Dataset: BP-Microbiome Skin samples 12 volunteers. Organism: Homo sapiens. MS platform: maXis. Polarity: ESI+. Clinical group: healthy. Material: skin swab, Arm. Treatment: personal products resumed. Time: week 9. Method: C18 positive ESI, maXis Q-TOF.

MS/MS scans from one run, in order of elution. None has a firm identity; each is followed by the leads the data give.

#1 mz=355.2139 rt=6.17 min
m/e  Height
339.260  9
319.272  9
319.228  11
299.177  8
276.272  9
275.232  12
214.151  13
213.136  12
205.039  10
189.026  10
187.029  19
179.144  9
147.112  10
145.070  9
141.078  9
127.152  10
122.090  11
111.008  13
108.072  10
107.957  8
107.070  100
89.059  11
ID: [M+H]+ of C16H34O6S; probably 2-(2-dodecoxyethoxy)ethyl hydrogen sulfate, CCCCCCCCCCCCOCCOCCOS(=O)(=O)O or a near isomer. Likely class: Organic sulfuric acids and derivatives. A better scan would help confirm this.
Structure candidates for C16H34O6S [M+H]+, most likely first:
  2-(2-dodecoxyethoxy)ethyl hydrogen sulfate, CCCCCCCCCCCCOCCOCCOS(=O)(=O)O, p=71%
  other, p=29%
Peaks:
  m/z 89.059 C4H9O2+
  m/z 107.070 C4H11O3+
  m/z 111.008 C5H3O3+
  m/z 179.144 C12H19O+
  m/z 187.029 C4H11O6S+

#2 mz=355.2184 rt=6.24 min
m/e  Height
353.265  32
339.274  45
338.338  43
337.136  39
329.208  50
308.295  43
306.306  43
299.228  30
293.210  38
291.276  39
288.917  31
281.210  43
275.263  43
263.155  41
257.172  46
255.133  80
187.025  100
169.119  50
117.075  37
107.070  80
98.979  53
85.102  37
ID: Ion formula probably C16H35O6S+. A better scan would help confirm this. Some main peaks are unassigned, so the spectrum may be mixed.

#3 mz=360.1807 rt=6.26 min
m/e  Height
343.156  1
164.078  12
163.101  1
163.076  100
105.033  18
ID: Tentatively Di(propylene glycol) dibenzoate, CC(COCC(C)OC(=O)c1ccccc1)OC(=O)c1ccccc1 (C20H22O5, [M+NH4]+).
Structure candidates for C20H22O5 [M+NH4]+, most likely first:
  Di(propylene glycol) dibenzoate, CC(COCC(C)OC(=O)c1ccccc1)OC(=O)c1ccccc1, p=63%
  2-(2-benzoyloxypropoxy)propyl benzoate, CC(COC(=O)c1ccccc1)OCC(C)OC(=O)c1ccccc1, p=14%
  2-(1-benzoyloxypropan-2-yloxy)propyl benzoate, CC(COC(=O)c1ccccc1)OC(C)COC(=O)c1ccccc1, p=6%
  3-(3-benzoyloxypropoxy)propyl benzoate, O=C(OCCCOCCCOC(=O)c1ccccc1)c1ccccc1, p=4%
  other, p=13%
Peaks:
  m/z 105.033 C7H5O+
  m/z 163.076 C10H11O2+
